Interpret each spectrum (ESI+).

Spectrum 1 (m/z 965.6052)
    (81.0707 104) <C6H9+>
    (83.0865 43) <C6H11+>
    (85.0294 115) <C4H5O2+>
    (91.0396 51) <C3H7O3+>
    (95.0860 59) <C7H11+>
    (97.0289 63) <C5H5O2+>
    (109.1018 39) <C8H13+>
    (347.1007 47) <C16H21NaO5P+>
    (367.2476 42)
    (405.1421 111)
    (434.1915 55)
    (467.3397 54)
    (523.3672 42)
    (683.3662 170)
    (684.3770 125)
    (685.3875 167) <C30H63NaO13P+>
    (686.3849 55)
    (965.6152 999) <C51H91NaO13P+ precursor>
Assignment: Best ion formula, uncertain: C51H91NaO13P+. A better scan would help confirm this. RT 6.8 min.

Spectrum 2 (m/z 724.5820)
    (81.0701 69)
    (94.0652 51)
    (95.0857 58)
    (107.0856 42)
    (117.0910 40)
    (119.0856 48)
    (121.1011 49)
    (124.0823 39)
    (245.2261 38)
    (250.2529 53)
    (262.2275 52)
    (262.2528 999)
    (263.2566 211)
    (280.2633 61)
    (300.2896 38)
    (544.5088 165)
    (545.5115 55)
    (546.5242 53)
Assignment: Fragments with one fitting formula: 95.0857 C7H11+, 94.0652 C6H8N+, 81.0701 C6H9+. RT 6.8 min.

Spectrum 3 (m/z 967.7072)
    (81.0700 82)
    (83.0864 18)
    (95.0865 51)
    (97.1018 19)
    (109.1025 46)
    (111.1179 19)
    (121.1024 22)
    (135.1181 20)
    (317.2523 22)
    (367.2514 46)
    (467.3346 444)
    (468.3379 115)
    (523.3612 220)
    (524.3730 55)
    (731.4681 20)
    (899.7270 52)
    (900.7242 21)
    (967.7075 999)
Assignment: Fragments with one fitting formula: 95.0865 C7H11+, 81.0700 C6H9+. RT 6.7 min.

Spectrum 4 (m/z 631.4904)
    (80.0552 9)
    (81.0707 24) <C6H9+>
    (89.0603 8)
    (95.0863 22) <C7H11+>
    (97.1019 7) <C7H13+>
    (117.0919 7) <C6H13O2+>
    (209.1163 7) <C12H17O3+>
    (301.2173 34) <C20H29O2+>
    (313.2794 26)
    (314.2812 8)
    (319.2243 78) <C18H32NaO3+>
    (320.2315 24)
    (335.2625 8)
    (375.2510 100) <C21H36NaO4+>
    (376.2615 23)
    (429.3401 29)
    (521.3906 7)
    (631.4910 999) <C37H68NaO6+ precursor>
Assignment: Best ion formula, uncertain: C37H68NaO6+. RT 6.7 min.

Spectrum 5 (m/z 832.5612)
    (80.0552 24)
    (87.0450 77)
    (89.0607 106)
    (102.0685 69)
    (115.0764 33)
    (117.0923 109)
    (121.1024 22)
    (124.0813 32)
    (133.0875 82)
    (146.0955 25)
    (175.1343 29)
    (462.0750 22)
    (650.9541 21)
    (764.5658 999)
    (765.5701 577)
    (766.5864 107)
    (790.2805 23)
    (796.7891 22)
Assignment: Fragments with one fitting formula: 89.0607 C4H9O2+, 87.0450 C4H7O2+. RT 6.8 min.

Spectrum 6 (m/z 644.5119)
    (121.0649 38)
    (139.0755 52) <C8H11O2+>
    (149.0598 67) <C9H9O2+>
    (167.0705 86) <C9H11O3+>
    (177.0548 62) <C10H9O3+>
    (185.0809 46) <C9H13O4+>
    (193.0496 22)
    (195.0656 125) <C10H11O4+>
    (211.0600 44) <C10H11O5+>
    (212.0669 21)
    (213.0481 31)
    (213.0760 999) <C10H13O5+>
    (214.0794 126)
    (231.0866 112) <C10H15O6+>
    (343.2117 45) <C18H31O6+>
    (447.3470 28)
Assignment: Ion C36H70NO8+, likely [M+NH4]+ of C36H66O8; structure open. RT 6.7 min.

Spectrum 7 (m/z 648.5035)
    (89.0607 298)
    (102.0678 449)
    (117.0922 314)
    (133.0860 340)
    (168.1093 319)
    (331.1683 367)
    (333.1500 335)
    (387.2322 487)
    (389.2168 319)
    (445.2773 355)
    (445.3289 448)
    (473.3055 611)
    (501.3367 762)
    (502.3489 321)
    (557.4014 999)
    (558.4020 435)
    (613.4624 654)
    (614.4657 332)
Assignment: Unassigned. RT 6.7 min.

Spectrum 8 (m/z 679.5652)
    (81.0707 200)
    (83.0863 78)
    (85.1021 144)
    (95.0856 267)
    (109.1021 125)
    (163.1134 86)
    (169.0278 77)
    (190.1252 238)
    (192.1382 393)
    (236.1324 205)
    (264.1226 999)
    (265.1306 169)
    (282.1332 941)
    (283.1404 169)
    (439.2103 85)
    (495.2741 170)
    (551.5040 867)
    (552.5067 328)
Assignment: Fragments with one fitting formula: 109.1021 C8H13+, 95.0856 C7H11+, 85.1021 C6H13+, 83.0863 C6H11+, 81.0707 C6H9+. RT 6.8 min.

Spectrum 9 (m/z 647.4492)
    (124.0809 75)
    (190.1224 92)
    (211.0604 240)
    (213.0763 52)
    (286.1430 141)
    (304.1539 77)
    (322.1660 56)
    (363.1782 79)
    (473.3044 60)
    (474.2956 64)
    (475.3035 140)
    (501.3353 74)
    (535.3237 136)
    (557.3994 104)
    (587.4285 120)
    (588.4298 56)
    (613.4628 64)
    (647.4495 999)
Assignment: Composition C36H64NaO8+; not identified further. A better scan would help confirm this. RT 6.7 min.

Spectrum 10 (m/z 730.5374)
    (81.0701 306) <C6H9+>
    (83.0857 108) <C6H11+>
    (85.1014 67) <C6H13+>
    (93.0700 89) <C7H9+>
    (95.0856 308) <C7H11+>
    (97.1012 86) <C7H13+>
    (109.1013 178) <C8H13+>
    (121.1027 62)
    (123.1168 109) <C9H15+>
    (163.1119 217) <C11H15O+>
    (169.0262 169) <C4H10O5P+>
    (575.5037 999) <C37H67O4+>
    (576.5076 376)
    (577.5141 121)
    (600.5056 76)
    (601.5172 155) <C39H69O4+>
    (602.5206 57)
    (603.5314 80) <C39H71O4+>
Assignment: Composition C40H77NO8P+; not identified further. Class: Glycerophospholipids. A better scan would help confirm this. RT 6.8 min.

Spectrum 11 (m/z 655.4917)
    (81.0702 42) <C6H9+>
    (87.0451 22)
    (89.0599 31)
    (95.0856 40) <C7H11+>
    (102.0686 19)
    (109.1026 28)
    (117.0922 25)
    (124.0823 29)
    (133.0875 21)
    (225.0797 27)
    (319.2244 359) <C18H32NaO3+>
    (320.2273 56)
    (337.2733 56)
    (375.2507 108) <C21H36NaO4+>
    (376.2540 33)
    (432.2413 21)
    (544.3616 35)
    (655.4914 999) <C39H68NaO6+ precursor>
Assignment: Ion C39H68NaO6+, likely [M+Na]+ of C39H68O6; structure open. RT 6.7 min.

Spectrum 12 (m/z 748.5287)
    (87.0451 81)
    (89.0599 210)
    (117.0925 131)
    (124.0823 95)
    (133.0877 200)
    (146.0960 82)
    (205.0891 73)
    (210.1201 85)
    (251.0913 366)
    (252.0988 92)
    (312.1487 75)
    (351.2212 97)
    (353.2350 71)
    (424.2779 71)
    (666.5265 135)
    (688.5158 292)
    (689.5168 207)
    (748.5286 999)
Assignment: Fragments with one fitting formula: 146.0960 C10H12N+, 89.0599 C4H9O2+, 87.0451 C4H7O2+. Commonly read as 89.0599 (polyethylene glycol unit), though other structures fit. RT 6.7 min.

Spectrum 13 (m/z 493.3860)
    (269.1398 95)
    (381.2617 303) <C20H38NaO5+>
    (382.2711 85)
    (417.0346 20)
    (493.3859 999) <C28H54NaO5+ precursor>
Assignment: Ion C28H54NaO5+, likely [M+Na]+ of C28H54O5; structure open. RT 6.8 min.
Candidates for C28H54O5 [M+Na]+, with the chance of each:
- 2-ethylhexyl 6-[6-(2-ethylhexoxy)-6-oxohexoxy]hexanoate, CCCCC(CC)COC(=O)CCCCCOCCCCCC(=O)OCC(CC)CCCC (0.21)
- CCCCC(CC)COC(=O)CC(OCC(CC)CCCC)C(=O)OCC(CC)CCCC (in silico) (0.03)
- something else (0.76)

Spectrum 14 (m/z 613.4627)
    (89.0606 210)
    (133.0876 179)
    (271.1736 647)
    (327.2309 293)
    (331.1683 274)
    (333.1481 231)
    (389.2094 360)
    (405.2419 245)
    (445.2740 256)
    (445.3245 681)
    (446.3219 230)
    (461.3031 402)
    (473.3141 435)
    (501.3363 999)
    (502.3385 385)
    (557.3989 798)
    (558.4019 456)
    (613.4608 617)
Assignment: Losses from the precursor: C4H8 to 557.3989. Fragments with one fitting formula: 89.0606 C4H9O2+. Commonly read as 89.0606 (polyethylene glycol unit), though other structures fit. RT 6.7 min.

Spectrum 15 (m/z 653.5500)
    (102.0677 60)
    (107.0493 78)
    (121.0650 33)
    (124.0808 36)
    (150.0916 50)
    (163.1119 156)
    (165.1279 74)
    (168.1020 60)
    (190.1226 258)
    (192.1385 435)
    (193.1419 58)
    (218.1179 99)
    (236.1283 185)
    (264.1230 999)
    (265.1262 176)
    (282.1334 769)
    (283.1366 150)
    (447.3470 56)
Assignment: Fragments with one fitting formula: 165.1279 C11H17O+, 150.0916 C9H12NO+. RT 6.8 min.

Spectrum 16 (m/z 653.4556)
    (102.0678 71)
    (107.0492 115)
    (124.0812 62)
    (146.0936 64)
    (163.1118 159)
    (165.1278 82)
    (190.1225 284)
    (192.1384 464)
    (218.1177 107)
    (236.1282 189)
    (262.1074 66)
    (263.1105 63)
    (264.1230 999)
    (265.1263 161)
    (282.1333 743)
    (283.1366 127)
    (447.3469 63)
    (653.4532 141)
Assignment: Fragments with one fitting formula: 165.1278 C11H17O+. RT 6.7 min.

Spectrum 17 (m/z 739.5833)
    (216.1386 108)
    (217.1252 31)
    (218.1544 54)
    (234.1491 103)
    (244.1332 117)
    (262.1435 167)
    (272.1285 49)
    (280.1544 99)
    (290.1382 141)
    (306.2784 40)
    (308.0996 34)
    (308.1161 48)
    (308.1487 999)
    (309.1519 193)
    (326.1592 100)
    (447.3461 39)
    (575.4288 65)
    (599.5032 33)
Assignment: Tentative formulas, best first: C42H79N2O8+, score 0.21. RT 6.7 min.

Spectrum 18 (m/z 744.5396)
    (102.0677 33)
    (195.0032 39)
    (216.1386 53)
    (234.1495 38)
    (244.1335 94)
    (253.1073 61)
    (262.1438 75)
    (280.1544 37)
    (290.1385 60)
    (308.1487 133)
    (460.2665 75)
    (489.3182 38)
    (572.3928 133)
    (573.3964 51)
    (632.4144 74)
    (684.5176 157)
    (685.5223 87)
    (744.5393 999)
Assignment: Losses from the precursor: C2H4O2 to 684.5176. RT 6.7 min.

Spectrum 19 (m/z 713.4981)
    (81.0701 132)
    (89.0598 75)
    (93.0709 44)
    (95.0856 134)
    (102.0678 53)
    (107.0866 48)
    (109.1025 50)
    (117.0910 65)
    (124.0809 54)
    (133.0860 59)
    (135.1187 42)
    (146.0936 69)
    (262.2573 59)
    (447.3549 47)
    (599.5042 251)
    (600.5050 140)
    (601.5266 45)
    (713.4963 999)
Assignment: Fragments with one fitting formula: 95.0856 C7H11+, 89.0598 C4H9O2+, 81.0701 C6H9+. Commonly read as 89.0598 (polyethylene glycol unit), though other structures fit. RT 6.8 min.

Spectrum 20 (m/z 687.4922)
    (80.0553 142)
    (81.0702 366) <C6H9+>
    (83.0857 236) <C6H11+>
    (85.1021 172) <C6H13+>
    (87.0451 177)
    (89.0599 270)
    (95.0857 419) <C7H11+>
    (102.0677 280)
    (109.1026 199)
    (117.0912 260) <C6H13O2+>
    (123.1184 158)
    (124.0823 291)
    (133.0861 384)
    (134.9828 128)
    (169.0284 168)
    (447.3555 130)
    (575.5030 999) <C37H67O4+>
    (576.5085 515) <C37H68O4+•>
Assignment: Ion C38H72O8P+, likely [M+H]+ of C38H71O8P; structure open. RT 6.8 min.
Candidates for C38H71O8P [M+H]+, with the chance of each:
- CCCCCC=CCC=CCCCCCCCC(=O)OC(COC(=O)CCCCCCCCCCCCCCC)COP(=O)(O)OC (0.21)
- CCCCCCCC=CCCCCCCCC(=O)OCC(COP(=O)(O)OC)OC(=O)CCCCCCCC=CCCCCCCC (0.05)
- something else (0.74)

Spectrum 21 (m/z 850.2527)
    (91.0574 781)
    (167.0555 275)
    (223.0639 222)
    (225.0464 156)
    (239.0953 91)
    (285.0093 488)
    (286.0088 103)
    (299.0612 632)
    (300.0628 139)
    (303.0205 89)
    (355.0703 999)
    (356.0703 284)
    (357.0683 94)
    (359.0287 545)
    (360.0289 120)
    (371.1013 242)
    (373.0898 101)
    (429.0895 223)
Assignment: Reads as siloxane background ion. RT 6.7 min.

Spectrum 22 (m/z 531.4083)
    (77.0067 60)
    (83.0864 22)
    (85.1013 136) <C6H13+>
    (97.1023 66)
    (105.0006 999) <C3H5O2S+>
    (106.0050 24)
    (111.1181 74)
    (123.0125 66)
    (345.2143 26)
    (447.3553 63)
Assignment: [M+H]+ of C30H58O5S; probably CCCCCCCCCCCCOC(=O)CCSCCC(=O)OCCCCCCC(O)CCCCC or a near isomer. A better scan would help confirm this. RT 6.7 min.
Candidates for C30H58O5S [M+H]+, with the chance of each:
- Didodecyl 3,3'-sulphinylbispropionate, CCCCCCCCCCCCOC(=O)CC[S+]([O-])CCC(=O)OCCCCCCCCCCCC (0.21)
- CCCCCCCCCCCCOC(=O)CCSCCC(=O)OCCCCCCCCCCCCO (in silico) (0.07)
- CCCCCCCCCCCCOC(=O)CCSCC(O)C(=O)OCCCCCCCCCCCC (0.04)
- CCCCCCCCCCCCOC(=O)CCSCCC(=O)OCCCCCCC(O)CCCCC (0.04)
- something else (0.64)

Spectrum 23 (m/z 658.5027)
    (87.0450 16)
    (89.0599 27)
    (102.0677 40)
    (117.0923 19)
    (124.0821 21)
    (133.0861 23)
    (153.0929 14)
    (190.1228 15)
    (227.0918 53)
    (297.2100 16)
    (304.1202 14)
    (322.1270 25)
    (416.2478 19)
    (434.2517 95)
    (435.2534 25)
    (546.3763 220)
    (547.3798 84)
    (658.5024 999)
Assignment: Fragments with one fitting formula: 89.0599 C4H9O2+, 87.0450 C4H7O2+. RT 6.8 min.

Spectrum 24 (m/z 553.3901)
    (89.0604 27)
    (91.0583 38)
    (223.0678 30)
    (263.2022 27)
    (285.0142 38)
    (299.0659 30)
    (313.1464 51) <C14H26NaO4S+>
    (313.1803 999) <C15H30NaO3S+>
    (314.1833 191)
    (315.1859 33)
    (355.0764 43)
    (553.3886 408) <C30H58NaO5S+ precursor>
Assignment: Best ion formula, uncertain: C30H58NaO5S+. RT 6.7 min.
Candidates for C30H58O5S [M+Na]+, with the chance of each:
- Didodecyl 3,3'-sulphinylbispropionate, CCCCCCCCCCCCOC(=O)CC[S+]([O-])CCC(=O)OCCCCCCCCCCCC (0.37)
- something else (0.63)

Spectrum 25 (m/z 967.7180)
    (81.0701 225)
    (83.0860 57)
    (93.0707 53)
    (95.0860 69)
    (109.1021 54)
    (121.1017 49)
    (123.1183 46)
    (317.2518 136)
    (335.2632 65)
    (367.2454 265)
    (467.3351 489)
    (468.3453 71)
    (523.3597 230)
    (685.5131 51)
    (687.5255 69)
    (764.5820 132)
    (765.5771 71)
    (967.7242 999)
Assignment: Fragments with one fitting formula: 121.1017 C9H13+, 109.1021 C8H13+, 95.0860 C7H11+, 93.0707 C7H9+, 83.0860 C6H11+, 81.0701 C6H9+. RT 6.8 min.

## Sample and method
Organism or sample type: Zea mays with Bacillus subtilis
Mass spectrometer: Q-Exactive
Preparation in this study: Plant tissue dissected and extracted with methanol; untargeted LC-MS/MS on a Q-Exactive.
Material: corn plant tissue
Extract: methanol
Treatment: Bacillus subtilis inoculation
Title: Corn-Bacillus Interaction V
